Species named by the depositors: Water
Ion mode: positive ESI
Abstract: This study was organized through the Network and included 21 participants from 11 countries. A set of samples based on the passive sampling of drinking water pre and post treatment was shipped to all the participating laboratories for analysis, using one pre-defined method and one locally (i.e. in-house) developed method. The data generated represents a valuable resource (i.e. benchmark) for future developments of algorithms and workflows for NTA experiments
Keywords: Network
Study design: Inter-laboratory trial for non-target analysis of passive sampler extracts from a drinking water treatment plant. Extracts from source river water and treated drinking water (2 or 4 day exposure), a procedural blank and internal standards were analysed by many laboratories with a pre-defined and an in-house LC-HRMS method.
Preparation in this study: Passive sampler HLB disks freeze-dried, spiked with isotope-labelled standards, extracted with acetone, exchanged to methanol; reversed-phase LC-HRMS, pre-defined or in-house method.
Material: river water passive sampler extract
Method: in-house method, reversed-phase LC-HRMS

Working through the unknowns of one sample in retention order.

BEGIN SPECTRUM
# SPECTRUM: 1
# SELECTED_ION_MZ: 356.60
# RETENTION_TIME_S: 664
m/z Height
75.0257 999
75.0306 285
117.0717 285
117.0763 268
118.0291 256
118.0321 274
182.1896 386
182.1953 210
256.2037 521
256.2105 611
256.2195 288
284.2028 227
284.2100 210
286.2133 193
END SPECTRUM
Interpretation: Not annotated.

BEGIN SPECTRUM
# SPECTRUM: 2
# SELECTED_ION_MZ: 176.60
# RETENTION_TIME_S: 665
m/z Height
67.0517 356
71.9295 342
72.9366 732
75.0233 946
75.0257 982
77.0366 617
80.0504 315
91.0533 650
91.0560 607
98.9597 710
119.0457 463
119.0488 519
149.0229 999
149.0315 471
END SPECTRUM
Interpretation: Unassigned.

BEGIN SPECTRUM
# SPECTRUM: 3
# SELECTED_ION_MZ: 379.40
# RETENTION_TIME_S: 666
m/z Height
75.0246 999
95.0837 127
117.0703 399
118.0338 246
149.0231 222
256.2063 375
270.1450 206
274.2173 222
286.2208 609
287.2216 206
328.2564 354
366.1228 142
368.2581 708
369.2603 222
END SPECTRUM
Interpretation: Low-mass fragments fit 117.0703 C9H9+.

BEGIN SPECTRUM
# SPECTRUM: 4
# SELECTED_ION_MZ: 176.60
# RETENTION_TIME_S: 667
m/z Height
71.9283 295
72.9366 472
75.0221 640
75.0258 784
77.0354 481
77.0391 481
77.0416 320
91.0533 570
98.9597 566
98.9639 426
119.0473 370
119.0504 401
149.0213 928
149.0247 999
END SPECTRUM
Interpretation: Not annotated.

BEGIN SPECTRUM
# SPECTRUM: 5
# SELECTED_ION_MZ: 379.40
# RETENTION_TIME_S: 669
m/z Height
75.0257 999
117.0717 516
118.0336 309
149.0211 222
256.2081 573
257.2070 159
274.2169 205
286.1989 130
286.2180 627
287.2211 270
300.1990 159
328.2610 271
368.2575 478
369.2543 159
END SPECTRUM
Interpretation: Unknown.

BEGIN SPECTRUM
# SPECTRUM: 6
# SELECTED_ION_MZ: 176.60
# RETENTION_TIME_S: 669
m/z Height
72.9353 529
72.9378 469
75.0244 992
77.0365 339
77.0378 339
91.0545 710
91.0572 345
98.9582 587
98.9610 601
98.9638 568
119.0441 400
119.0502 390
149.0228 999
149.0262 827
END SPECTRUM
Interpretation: Unknown.

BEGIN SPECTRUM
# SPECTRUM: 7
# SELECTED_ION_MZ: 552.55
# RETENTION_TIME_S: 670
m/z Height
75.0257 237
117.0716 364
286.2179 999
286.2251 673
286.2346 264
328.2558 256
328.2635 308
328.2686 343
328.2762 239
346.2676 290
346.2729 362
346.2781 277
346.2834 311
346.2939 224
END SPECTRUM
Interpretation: Unassigned.

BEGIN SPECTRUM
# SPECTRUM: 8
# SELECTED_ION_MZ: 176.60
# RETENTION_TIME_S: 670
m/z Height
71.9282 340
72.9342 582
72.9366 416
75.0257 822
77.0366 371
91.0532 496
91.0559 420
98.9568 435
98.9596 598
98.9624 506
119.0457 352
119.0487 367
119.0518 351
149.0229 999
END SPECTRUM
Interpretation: Not annotated.

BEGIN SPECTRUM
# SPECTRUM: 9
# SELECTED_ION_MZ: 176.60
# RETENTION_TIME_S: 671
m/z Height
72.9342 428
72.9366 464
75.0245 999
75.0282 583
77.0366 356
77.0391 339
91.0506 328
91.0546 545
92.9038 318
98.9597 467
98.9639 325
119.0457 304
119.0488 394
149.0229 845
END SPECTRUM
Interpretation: No annotation.

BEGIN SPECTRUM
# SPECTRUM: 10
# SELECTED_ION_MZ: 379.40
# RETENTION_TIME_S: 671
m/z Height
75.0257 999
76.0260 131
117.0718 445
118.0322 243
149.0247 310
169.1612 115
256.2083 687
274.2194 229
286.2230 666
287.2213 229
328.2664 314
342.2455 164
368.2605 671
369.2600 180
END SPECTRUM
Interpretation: Not annotated.

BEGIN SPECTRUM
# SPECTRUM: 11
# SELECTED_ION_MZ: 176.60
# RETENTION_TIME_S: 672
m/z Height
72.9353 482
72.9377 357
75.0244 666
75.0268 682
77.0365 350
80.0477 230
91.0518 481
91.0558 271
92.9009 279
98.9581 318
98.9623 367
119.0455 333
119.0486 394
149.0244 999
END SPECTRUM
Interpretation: Not annotated.

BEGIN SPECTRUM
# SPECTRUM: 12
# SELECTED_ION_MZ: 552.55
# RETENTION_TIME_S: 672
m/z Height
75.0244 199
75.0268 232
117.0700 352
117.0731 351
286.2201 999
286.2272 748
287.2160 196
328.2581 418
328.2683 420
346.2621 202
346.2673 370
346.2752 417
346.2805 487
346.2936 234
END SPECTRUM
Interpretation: Low-mass fragments fit 117.0700 C9H9+.

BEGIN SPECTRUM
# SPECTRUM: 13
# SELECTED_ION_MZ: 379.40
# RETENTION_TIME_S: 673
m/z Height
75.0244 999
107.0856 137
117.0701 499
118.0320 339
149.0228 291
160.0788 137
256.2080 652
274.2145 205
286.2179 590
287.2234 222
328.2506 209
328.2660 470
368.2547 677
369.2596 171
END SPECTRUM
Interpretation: Low-mass fragments fit 117.0701 C9H9+, 107.0856 C8H11+.

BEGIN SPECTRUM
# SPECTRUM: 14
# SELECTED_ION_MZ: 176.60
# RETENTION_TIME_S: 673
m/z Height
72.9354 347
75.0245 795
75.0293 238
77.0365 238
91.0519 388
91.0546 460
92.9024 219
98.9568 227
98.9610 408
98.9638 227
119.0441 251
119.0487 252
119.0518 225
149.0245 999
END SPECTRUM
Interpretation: Unknown.

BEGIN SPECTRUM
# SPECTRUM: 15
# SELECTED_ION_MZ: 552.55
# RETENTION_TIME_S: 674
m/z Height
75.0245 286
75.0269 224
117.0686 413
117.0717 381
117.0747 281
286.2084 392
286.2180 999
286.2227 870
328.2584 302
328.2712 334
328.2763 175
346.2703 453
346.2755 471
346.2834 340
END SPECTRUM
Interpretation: No confident match or formula.

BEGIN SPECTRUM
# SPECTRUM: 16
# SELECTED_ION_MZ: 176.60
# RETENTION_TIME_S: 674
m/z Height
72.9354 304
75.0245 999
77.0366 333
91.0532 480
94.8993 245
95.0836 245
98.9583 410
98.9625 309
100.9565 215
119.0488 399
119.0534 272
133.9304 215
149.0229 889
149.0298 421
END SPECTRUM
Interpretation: Unassigned.

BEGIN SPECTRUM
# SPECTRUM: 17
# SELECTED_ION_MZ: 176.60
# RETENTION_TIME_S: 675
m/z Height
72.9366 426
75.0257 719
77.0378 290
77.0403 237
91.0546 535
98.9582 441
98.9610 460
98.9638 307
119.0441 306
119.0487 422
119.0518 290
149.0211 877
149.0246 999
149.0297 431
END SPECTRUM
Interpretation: Unknown.

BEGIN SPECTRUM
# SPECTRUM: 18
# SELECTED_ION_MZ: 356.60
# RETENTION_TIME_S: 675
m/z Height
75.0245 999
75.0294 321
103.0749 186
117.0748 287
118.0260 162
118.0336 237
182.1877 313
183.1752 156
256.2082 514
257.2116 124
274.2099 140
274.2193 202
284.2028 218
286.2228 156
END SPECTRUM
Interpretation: No annotation.

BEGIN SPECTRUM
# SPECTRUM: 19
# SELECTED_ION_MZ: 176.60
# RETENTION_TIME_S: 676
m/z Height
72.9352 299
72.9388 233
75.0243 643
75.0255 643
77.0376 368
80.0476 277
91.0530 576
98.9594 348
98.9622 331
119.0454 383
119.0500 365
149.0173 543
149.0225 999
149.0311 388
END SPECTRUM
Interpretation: No confident match or formula.

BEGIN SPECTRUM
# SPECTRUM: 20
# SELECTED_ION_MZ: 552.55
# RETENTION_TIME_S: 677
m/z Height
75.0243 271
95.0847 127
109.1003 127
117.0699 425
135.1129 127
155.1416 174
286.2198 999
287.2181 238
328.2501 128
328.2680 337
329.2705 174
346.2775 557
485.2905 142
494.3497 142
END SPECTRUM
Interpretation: Low-mass fragments fit 135.1129 C5H15N2O2+, 117.0699 C9H9+.

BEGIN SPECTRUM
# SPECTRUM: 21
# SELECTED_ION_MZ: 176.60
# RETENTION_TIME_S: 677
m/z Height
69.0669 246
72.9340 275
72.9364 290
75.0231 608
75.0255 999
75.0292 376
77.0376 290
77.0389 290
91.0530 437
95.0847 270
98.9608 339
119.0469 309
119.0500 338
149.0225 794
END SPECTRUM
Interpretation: No annotation.

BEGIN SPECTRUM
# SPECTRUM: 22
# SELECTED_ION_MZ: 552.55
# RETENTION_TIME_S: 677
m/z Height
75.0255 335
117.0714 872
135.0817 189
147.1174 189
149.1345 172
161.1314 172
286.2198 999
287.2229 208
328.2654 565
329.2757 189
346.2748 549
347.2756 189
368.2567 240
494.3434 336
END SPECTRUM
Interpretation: Low-mass fragments fit 147.1174 C11H15+.

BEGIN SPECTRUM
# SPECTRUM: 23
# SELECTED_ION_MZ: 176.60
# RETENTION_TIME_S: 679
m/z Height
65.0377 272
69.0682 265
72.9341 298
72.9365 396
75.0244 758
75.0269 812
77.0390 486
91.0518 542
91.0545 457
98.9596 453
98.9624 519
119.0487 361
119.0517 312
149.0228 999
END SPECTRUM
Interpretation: Unassigned.

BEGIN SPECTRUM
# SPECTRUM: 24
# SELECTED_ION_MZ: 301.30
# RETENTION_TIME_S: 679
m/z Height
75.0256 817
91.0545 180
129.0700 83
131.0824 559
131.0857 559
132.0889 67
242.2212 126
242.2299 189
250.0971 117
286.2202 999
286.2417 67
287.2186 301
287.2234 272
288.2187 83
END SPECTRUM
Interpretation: Low-mass fragments fit 91.0545 C7H7+. Often a marker: 91.0545 (benzyl or tropylium); isomers are possible.

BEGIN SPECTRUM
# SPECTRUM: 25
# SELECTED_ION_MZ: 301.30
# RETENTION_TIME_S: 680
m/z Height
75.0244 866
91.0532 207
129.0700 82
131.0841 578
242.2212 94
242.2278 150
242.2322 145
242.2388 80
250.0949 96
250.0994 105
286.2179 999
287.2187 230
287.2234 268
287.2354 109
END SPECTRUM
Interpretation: Not annotated.

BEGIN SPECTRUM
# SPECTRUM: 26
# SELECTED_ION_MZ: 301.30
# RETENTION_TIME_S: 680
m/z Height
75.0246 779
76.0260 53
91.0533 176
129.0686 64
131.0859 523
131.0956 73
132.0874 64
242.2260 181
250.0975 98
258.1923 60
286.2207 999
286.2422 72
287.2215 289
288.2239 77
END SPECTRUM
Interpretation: Unknown.

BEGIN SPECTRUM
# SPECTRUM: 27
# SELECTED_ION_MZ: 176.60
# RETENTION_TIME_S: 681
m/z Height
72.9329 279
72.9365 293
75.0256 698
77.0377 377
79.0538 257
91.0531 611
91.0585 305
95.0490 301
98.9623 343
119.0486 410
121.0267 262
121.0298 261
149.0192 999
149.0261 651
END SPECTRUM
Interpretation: Not annotated.

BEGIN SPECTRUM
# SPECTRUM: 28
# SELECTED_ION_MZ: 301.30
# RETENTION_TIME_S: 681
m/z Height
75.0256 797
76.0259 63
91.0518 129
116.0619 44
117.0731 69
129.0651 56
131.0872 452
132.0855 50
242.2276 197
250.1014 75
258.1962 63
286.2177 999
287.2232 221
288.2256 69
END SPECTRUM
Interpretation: No annotation.

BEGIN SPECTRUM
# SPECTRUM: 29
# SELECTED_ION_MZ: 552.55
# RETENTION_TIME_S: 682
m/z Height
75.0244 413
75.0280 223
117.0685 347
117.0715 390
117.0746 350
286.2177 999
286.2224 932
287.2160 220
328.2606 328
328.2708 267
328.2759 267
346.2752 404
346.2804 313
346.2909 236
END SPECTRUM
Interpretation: Unknown.
